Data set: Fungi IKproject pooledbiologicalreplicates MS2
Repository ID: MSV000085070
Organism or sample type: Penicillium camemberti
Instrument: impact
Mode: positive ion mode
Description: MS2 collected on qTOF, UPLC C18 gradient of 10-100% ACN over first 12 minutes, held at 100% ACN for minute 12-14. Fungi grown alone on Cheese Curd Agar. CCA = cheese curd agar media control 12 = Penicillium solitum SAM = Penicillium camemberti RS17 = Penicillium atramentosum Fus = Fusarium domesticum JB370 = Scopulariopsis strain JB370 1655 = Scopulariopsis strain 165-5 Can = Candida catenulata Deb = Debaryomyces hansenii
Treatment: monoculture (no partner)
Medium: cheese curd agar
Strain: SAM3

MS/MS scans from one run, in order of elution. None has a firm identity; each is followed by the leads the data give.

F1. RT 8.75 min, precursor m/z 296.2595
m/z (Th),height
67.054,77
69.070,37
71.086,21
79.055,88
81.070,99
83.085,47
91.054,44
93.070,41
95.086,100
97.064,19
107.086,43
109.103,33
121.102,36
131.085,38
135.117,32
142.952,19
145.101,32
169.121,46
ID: Tentative composition C18H34NO2+.
Assigned peaks: 67.054 = C5H7+; 69.070 = C5H9+; 71.086 = C5H11+; 79.055 = C6H7+; 81.070 = C6H9+; 83.085 = C6H11+; 91.054 = C7H7+; 93.070 = C7H9+; 95.086 = C7H11+; 97.064 = C6H9O+; 107.086 = C8H11+; 109.103 = C8H13+; 121.102 = C9H13+; 131.085 = C10H11+; 135.117 = C10H15+; 145.101 = C11H13+

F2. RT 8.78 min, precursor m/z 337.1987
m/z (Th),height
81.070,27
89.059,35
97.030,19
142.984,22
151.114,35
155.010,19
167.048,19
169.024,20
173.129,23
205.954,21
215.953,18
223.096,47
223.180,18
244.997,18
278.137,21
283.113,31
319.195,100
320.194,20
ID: By mass alone: 89.059 C4H9O2+, 81.070 C6H9+. Often a marker: 89.059 (polyethylene glycol unit); isomers are possible.

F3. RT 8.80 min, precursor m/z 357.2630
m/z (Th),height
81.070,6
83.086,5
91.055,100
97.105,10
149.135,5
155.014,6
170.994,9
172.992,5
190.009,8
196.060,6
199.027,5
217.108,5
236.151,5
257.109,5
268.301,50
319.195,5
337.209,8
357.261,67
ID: By mass alone: 91.055 C7H7+, 83.086 C6H11+, 81.070 C6H9+. Often a marker: 91.055 (benzyl or tropylium); isomers are possible.

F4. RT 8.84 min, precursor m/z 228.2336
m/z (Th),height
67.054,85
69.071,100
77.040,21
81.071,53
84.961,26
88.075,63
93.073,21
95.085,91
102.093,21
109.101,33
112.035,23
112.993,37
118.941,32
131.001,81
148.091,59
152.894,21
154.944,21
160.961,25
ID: By mass alone: 102.093 C5H12NO+, 88.075 C4H10NO+, 69.071 C5H9+. Formula candidates: C14H30NO+ (51% of fragment height).

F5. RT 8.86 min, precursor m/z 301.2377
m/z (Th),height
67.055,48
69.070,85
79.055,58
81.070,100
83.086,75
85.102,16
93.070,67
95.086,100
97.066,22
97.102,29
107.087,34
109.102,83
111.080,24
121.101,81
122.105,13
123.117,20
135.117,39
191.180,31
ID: A weak lead: MG 14:1, C17H32O4, [M+H]+.
Assigned peaks: 67.055 = C5H7+; 69.070 = C5H9+; 79.055 = C6H7+; 81.070 = C6H9+; 83.086 = C6H11+; 85.102 = C6H13+; 93.070 = C7H9+; 95.086 = C7H11+; 97.066 = C6H9O+; 97.102 = C7H13+; 107.087 = C8H11+; 109.102 = C8H13+; 111.080 = C7H11O+; 121.101 = C9H13+; 123.117 = C9H15+; 135.117 = C10H15+; 191.180 = C14H23+

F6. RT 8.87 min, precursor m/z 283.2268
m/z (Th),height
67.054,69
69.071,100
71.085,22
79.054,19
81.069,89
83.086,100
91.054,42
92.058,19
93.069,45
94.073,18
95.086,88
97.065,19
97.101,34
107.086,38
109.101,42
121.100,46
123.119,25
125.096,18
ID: By mass alone: 109.101 C8H13+, 107.086 C8H11+, 97.101 C7H13+, 95.086 C7H11+, 83.086 C6H11+, 79.054 C6H7+, 71.085 C5H11+, 69.071 C5H9+, 67.054 C5H7+.

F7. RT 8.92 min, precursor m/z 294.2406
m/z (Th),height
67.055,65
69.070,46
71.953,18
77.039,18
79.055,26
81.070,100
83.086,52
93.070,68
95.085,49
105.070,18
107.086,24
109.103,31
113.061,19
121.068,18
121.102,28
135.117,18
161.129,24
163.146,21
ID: By mass alone: 95.085 C7H11+, 93.070 C7H9+, 83.086 C6H11+, 81.070 C6H9+, 79.055 C6H7+, 77.039 C6H5+, 69.070 C5H9+, 67.055 C5H7+.

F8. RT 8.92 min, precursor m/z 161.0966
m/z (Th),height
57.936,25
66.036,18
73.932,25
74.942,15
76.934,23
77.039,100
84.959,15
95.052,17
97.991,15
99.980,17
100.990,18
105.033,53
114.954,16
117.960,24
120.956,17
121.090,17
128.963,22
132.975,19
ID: Tentative composition C11H13O+. Some main peaks are unassigned, so the spectrum may be mixed.
